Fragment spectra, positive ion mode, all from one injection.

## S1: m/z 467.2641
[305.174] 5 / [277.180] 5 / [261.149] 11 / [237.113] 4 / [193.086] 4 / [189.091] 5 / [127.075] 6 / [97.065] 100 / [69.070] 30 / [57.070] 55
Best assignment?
Ion formula probably C25H39O8+. Retention time: 4.6 min.
Assigned peaks: 305.174: C18H25O4+; 277.180: C17H25O3+; 261.149: C16H21O3+; 237.113: C13H17O4+; 193.086: C11H13O3+; 189.091: C12H13O2+; 127.075: C7H11O2+; 97.065: C6H9O+; 69.070: C5H9+; 57.070: C4H9+

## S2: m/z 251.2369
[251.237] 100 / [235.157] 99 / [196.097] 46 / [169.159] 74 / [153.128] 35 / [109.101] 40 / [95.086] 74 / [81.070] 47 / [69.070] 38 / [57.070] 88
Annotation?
Likely formula C17H30O ([M+H]+, ion C17H31O+). Class: Organooxygen compounds. Retention time: 4.7 min.
Assigned peaks: 251.237: C17H31O+ (precursor); 169.159: C11H21O+ (C6H10 lost); 153.128: C10H17O+ (C7H14 lost); 109.101: C8H13+; 95.086: C7H11+; 81.070: C6H9+; 69.070: C5H9+; 57.070: C4H9+
Chance of each structure for C17H30O [M+H]+: CCCCCCCCC(=O)C=CC1CCCCC1 (in silico) (0.11); something else (0.89)

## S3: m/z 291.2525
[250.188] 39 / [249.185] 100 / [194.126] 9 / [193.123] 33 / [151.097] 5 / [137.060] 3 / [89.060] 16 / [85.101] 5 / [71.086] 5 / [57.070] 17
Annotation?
Ion formula C16H35O4+; adduct and structure open. Some main peaks are unassigned, so the spectrum may be mixed. Retention time: 4.4 min.

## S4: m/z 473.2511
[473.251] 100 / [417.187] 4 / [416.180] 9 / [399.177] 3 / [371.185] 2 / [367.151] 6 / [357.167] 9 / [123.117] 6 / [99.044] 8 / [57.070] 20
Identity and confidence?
Ion formula probably C25H38NaO7+. Retention time: 4.6 min.
Assigned peaks: 473.251: C25H38NaO7+ (precursor); 417.187: C21H30NaO7+ (C4H8 lost); 416.180: C21H29NaO7+•; 399.177: C21H28NaO6+ (C4H10O lost); 357.167: C19H26NaO5+; 123.117: C9H15+; 99.044: C5H7O2+; 57.070: C4H9+

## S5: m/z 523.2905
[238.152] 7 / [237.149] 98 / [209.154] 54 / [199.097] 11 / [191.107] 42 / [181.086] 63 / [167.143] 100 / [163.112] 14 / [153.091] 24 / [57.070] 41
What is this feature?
Low-mass fragments fit 57.070 C4H9+. Tentative formulas, best first: C28H43O9+, score 0.39. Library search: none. Retention time: 4.5 min.

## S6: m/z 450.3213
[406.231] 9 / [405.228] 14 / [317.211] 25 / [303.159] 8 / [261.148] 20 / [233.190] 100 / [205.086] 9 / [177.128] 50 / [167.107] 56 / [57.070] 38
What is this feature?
Likely formula C26H40O5 ([M+NH4]+, ion C26H44NO5+). Retention time: 4.7 min.
Assigned peaks: 317.211: C20H29O3+; 261.148: C16H21O3+; 233.190: C16H25O+; 205.086: C12H13O3+; 177.128: C12H17O+; 167.107: C10H15O2+; 57.070: C4H9+

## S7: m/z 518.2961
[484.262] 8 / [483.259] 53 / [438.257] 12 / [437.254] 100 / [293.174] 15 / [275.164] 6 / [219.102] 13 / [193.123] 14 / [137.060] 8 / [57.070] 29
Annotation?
Ion formula probably C25H44NO10+. Another ion of the same compound would help confirm this. Retention time: 4.5 min.
Assigned peaks: 483.259: C25H39O9+ (H2O + NH3 lost); 437.254: C24H37O7+ (CH7NO3 lost); 293.174: C17H25O4+; 275.164: C17H23O3+; 219.102: C13H15O3+; 193.123: C12H17O2+; 137.060: C8H9O2+; 57.070: C4H9+

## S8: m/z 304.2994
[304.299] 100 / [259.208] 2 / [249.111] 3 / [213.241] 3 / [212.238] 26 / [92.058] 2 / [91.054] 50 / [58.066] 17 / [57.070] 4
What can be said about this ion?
[M]+ of C21H38N; a weak lead is Benzododecinium, CCCCCCCCCCCC[N+](C)(C)Cc1ccccc1 or something close to it. Class: Benzene and substituted derivatives. Retention time: 4.4 min.
Assigned peaks: 304.299: C21H38N+ (precursor); 212.238: C14H30N+ (C7H8 lost); 91.054: C7H7+; 58.066: C3H8N+; 57.070: C4H9+
Chance of each structure for C21H38N [M]+: Benzododecinium, CCCCCCCCCCCC[N+](C)(C)Cc1ccccc1 (0.69); something else (0.31)

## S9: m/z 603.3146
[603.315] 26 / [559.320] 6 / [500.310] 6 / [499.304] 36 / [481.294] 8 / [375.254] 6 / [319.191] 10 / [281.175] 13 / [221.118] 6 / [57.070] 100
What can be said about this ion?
Likely formula C31H48O10 ([M+Na]+, ion C31H48NaO10+). Retention time: 4.6 min.
Assigned peaks: 603.315: C31H48NaO10+ (precursor); 375.254: C23H35O4+; 319.191: C19H27O4+; 281.175: C16H25O4+; 221.118: C13H17O3+; 57.070: C4H9+

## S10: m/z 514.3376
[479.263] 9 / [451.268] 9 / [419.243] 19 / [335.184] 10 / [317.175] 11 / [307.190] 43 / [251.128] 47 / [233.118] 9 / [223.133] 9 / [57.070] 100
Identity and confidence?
Likely formula C27H44O8 ([M+NH4]+, ion C27H48NO8+). Retention time: 4.6 min.
Assigned peaks: 451.268: C25H39O7+ (C2H9NO lost); 419.243: C24H35O6+ (C3H13NO2 lost); 307.190: C18H27O4+; 251.128: C14H19O4+; 233.118: C14H17O3+; 223.133: C13H19O3+; 57.070: C4H9+

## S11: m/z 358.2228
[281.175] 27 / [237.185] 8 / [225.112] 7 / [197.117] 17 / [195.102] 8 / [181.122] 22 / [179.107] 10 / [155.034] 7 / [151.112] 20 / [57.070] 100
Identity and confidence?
Tentative formulas, best first: C18H32NO6+, score 0.60. Assuming C18H32NO6+: peaks explained: 281.175 C16H25O4+, 237.185 C15H25O2+, 225.112 C12H17O4+, 197.117 C11H17O3+, 195.102 C11H15O3+, 181.122 C11H17O2+, 179.107 C11H15O2+, 155.034 C7H7O4+, 151.112 C10H15O+, 57.070 C4H9+. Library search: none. Retention time: 4.4 min.

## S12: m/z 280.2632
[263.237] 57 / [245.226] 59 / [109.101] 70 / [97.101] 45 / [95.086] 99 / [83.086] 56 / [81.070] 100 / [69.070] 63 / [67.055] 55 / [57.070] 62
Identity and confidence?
Tentatively the lipid FA 18:2 amide (C18H33NO, [M+H]+). Retention time: 4.6 min.
Assigned peaks: 263.237: C18H31O+ (NH3 lost); 245.226: C18H29+ (H2O + NH3 lost); 109.101: C8H13+; 97.101: C7H13+; 95.086: C7H11+; 83.086: C6H11+; 81.070: C6H9+; 69.070: C5H9+; 67.055: C5H7+; 57.070: C4H9+

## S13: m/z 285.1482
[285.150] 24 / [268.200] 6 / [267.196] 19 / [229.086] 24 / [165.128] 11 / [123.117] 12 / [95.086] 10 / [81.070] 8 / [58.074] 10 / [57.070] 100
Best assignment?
Neutral losses: C4H8 to 229.086. Tentative formulas, best first: C18H21O3+, score 0.74. Assuming C18H21O3+: fragment formulas: 229.086 C14H13O3+, 165.128 C11H17O+, 123.117 C9H15+, 95.086 C7H11+, 81.070 C6H9+, 57.070 C4H9+. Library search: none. Retention time: 4.4 min.

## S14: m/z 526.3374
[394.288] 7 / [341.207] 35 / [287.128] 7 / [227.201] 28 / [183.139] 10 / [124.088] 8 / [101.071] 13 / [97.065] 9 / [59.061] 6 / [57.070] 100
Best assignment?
Ion formula probably C28H48NO8+. A better scan would help confirm this. Retention time: 4.7 min.
Assigned peaks: 287.128: C17H19O4+; 227.201: C14H27O2+; 183.139: C11H19O2+; 97.065: C6H9O+; 57.070: C4H9+

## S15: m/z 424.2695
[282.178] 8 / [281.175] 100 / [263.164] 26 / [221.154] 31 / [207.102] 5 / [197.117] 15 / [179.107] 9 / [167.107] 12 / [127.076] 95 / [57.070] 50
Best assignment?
Likely formula C23H34O6 ([M+NH4]+, ion C23H38NO6+). Retention time: 4.5 min.
Assigned peaks: 281.175: C16H25O4+; 263.164: C16H23O3+; 221.154: C14H21O2+; 207.102: C12H15O3+; 197.117: C11H17O3+; 179.107: C11H15O2+; 167.107: C10H15O2+; 127.076: C7H11O2+; 57.070: C4H9+

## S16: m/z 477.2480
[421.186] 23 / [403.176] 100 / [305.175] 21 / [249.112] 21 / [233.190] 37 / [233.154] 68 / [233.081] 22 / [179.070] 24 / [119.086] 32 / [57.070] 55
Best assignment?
Likely formula C26H36O8 ([M+H]+, ion C26H37O8+). Retention time: 4.5 min.
Assigned peaks: 421.186: C22H29O8+ (C4H8 lost); 403.176: C22H27O7+ (C4H10O lost); 305.175: C18H25O4+; 249.112: C14H17O4+; 233.190: C16H25O+; 233.154: C15H21O2+; 233.081: C13H13O4+; 179.070: C10H11O3+; 119.086: C9H11+; 57.070: C4H9+

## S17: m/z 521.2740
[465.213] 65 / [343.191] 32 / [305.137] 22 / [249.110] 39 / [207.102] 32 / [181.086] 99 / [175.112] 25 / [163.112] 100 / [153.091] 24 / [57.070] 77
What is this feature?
Ion formula probably C28H41O9+. Retention time: 4.4 min.
Assigned peaks: 465.213: C24H33O9+ (C4H8 lost); 343.191: C21H27O4+; 305.137: C17H21O5+; 207.102: C12H15O3+; 181.086: C10H13O3+; 175.112: C12H15O+; 163.112: C11H15O+; 153.091: C9H13O2+; 57.070: C4H9+

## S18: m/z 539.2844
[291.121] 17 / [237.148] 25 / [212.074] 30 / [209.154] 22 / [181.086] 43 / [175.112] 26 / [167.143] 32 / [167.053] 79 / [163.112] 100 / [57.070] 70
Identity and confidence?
Low-mass fragments fit 57.070 C4H9+. Formula: undetermined. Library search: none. Retention time: 4.4 min.

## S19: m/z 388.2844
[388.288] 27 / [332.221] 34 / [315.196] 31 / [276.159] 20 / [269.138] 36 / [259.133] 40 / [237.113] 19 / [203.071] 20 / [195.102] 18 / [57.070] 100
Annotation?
Ion formula probably C24H38NO3+. Retention time: 4.4 min.
Assigned peaks: 388.288: C24H38NO3+ (precursor); 332.221: C20H30NO3+ (C4H8 lost); 315.196: C20H27O3+ (C4H11N lost); 276.159: C16H22NO3+; 259.133: C16H19O3+; 203.071: C12H11O3+; 195.102: C11H15O3+; 57.070: C4H9+

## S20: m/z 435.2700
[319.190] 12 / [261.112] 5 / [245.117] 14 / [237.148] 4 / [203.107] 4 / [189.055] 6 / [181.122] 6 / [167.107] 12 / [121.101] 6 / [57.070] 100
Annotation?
Low-mass fragments fit 121.101 C9H13+, 57.070 C4H9+. Formula: undetermined. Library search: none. Retention time: 4.7 min.

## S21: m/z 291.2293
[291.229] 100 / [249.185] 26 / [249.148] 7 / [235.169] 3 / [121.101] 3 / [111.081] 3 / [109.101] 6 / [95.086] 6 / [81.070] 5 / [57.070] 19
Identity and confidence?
Ion formula probably C17H32NaO2+. Another ion of the same compound would help confirm this. Retention time: 4.6 min.
Assigned peaks: 291.229: C17H32NaO2+ (precursor); 121.101: C9H13+; 111.081: C7H11O+; 109.101: C8H13+; 95.086: C7H11+; 81.070: C6H9+; 57.070: C4H9+

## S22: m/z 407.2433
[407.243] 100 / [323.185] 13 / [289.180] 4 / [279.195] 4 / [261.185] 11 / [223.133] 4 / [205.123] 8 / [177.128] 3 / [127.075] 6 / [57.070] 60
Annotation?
Likely formula C23H34O6 ([M+H]+, ion C23H35O6+). Retention time: 4.5 min.
Assigned peaks: 407.243: C23H35O6+ (precursor); 323.185: C18H27O5+ (C5H8O lost); 289.180: C18H25O3+; 279.195: C17H27O3+; 261.185: C17H25O2+; 223.133: C13H19O3+; 205.123: C13H17O2+; 177.128: C12H17O+; 127.075: C7H11O2+; 57.070: C4H9+

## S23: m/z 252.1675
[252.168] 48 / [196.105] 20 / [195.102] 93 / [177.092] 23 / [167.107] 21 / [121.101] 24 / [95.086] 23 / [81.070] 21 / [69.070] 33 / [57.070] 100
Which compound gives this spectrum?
Likely formula C15H22O3 ([M+H]+, ion C15H23O3+). What was isolated is the M+1 isotope of that ion. Retention time: 4.4 min.

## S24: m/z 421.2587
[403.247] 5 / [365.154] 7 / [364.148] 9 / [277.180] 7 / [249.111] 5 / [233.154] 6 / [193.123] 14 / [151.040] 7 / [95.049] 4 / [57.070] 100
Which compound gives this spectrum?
Ion formula probably C24H37O6+. Retention time: 4.4 min.
Assigned peaks: 403.247: C24H35O5+ (H2O lost); 277.180: C17H25O3+; 249.111: C14H17O4+; 233.154: C15H21O2+; 193.123: C12H17O2+; 151.040: C8H7O3+; 57.070: C4H9+

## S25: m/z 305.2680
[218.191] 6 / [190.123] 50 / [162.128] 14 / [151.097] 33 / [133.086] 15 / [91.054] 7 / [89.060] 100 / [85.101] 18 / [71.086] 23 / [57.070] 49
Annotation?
[M+H]+ of C17H36O4; a weak lead is 2-[2-(2-undecoxyethoxy)ethoxy]ethanol, CCCCCCCCCCCOCCOCCOCCO or something close to it. Class: Organooxygen compounds. Retention time: 4.7 min.
Assigned peaks: 151.097: C6H15O4+; 91.054: C7H7+; 85.101: C6H13+; 71.086: C5H11+; 57.070: C4H9+
Chance of each structure for C17H36O4 [M+H]+: 2-[2-(2-undecoxyethoxy)ethoxy]ethanol, CCCCCCCCCCCOCCOCCOCCO (0.68); 2-[2-[2-(2-methyldecoxy)ethoxy]ethoxy]ethanol, CCCCCCCCC(C)COCCOCCOCCO (0.04); something else (0.28)

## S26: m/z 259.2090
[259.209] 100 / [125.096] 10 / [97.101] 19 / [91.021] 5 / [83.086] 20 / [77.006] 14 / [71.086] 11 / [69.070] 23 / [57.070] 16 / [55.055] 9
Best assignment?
Ion formula probably C15H31OS+. Retention time: 4.5 min.
Assigned peaks: 259.209: C15H31OS+ (precursor); 125.096: C8H13O+; 97.101: C7H13+; 91.021: C3H7OS+; 83.086: C6H11+; 77.006: C2H5OS+; 71.086: C5H11+; 69.070: C5H9+; 57.070: C4H9+; 55.055: C4H7+
Chance of each structure for C15H30OS [M+H]+: 1-sulfinylpentadecane, CCCCCCCCCCCCCCC=S=O (0.10); something else (0.90)

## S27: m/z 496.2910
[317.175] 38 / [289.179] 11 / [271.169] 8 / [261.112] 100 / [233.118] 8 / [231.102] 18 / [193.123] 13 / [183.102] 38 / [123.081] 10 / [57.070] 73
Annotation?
Ion formula probably C26H42NO8+. A better scan would help confirm this. Retention time: 4.4 min.
Assigned peaks: 317.175: C19H25O4+; 289.179: C18H25O3+; 271.169: C18H23O2+; 261.112: C15H17O4+; 233.118: C14H17O3+; 231.102: C14H15O3+; 193.123: C12H17O2+; 183.102: C10H15O3+; 123.081: C8H11O+; 57.070: C4H9+

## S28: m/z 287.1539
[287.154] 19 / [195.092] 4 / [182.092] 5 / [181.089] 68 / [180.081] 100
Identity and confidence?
Likely formula C20H18N2 ([M+H]+, ion C20H19N2+). Retention time: 4.7 min.
Assigned peaks: 287.154: C20H19N2+ (precursor); 195.092: C13H11N2+ (C7H8 lost); 181.089: C13H11N+•; 180.081: C13H10N+

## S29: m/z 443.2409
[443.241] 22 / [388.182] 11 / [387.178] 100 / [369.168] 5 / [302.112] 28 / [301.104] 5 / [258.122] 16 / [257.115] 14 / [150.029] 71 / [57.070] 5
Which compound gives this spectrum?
Likely formula C24H36O6 ([M+Na]+, ion C24H36NaO6+). Retention time: 4.7 min.
Assigned peaks: 443.241: C24H36NaO6+ (precursor); 387.178: C20H28NaO6+ (C4H8 lost); 369.168: C20H26NaO5+ (C4H10O lost); 302.112: C15H19NaO5+•; 301.104: C15H18NaO5+; 258.122: C14H19NaO3+•; 257.115: C14H18NaO3+; 57.070: C4H9+

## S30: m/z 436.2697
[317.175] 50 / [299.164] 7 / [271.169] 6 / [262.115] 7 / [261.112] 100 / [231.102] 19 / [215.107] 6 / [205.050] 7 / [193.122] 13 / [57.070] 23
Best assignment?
Ion formula probably C24H38NO6+. Retention time: 4.5 min.
Assigned peaks: 317.175: C19H25O4+; 271.169: C18H23O2+; 261.112: C15H17O4+; 231.102: C14H15O3+; 215.107: C14H15O2+; 205.050: C11H9O4+; 193.122: C12H17O2+; 57.070: C4H9+

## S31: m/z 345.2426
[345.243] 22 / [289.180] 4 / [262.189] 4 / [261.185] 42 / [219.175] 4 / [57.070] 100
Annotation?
Likely formula C22H32O3 ([M+H]+, ion C22H33O3+). Retention time: 4.7 min.
Assigned peaks: 345.243: C22H33O3+ (precursor); 289.180: C18H25O3+ (C4H8 lost); 261.185: C17H25O2+ (C5H8O lost); 219.175: C15H23O+; 57.070: C4H9+

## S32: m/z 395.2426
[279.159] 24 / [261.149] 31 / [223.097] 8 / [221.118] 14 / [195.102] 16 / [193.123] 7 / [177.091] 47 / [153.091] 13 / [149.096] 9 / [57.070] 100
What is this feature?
Tentative formulas, best first: C22H35O6+, score 0.90. Assuming C22H35O6+: fragment formulas: 279.159 C16H23O4+, 261.149 C16H21O3+, 223.097 C12H15O4+, 221.118 C13H17O3+, 195.102 C11H15O3+, 193.123 C12H17O2+, 177.091 C11H13O2+, 153.091 C9H13O2+, 149.096 C10H13O+, 57.070 C4H9+. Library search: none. Retention time: 4.4 min.

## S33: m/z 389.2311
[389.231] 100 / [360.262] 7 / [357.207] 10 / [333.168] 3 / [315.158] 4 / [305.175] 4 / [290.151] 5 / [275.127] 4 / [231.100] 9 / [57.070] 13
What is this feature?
Likely formula C23H32O5 ([M+H]+, ion C23H33O5+). A better scan would help confirm this. Retention time: 4.6 min.
Assigned peaks: 389.231: C23H33O5+ (precursor); 357.207: C22H29O4+ (CH4O lost); 333.168: C19H25O5+ (C4H8 lost); 315.158: C19H23O4+ (C4H10O lost); 305.175: C18H25O4+ (C5H8O lost); 290.151: C17H22O4+•; 275.127: C16H19O4+; 57.070: C4H9+

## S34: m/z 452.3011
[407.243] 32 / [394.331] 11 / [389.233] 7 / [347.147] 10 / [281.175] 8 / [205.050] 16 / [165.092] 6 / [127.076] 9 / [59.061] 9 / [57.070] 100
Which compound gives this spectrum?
Ion formula probably C25H42NO6+. Retention time: 4.5 min.
Assigned peaks: 407.243: C23H35O6+ (C2H7N lost); 389.233: C23H33O5+ (C2H9NO lost); 281.175: C16H25O4+; 205.050: C11H9O4+; 165.092: C10H13O2+; 127.076: C7H11O2+; 57.070: C4H9+

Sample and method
Source given for the study: environmental samples
Mass spectrometer: Q Exactive
Preparation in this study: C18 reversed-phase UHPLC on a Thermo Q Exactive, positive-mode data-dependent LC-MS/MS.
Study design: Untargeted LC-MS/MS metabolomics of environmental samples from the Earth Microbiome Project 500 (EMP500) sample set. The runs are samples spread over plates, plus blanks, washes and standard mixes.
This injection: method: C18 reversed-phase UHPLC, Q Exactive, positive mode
Title: EMP 500 Metabolomics
MassIVE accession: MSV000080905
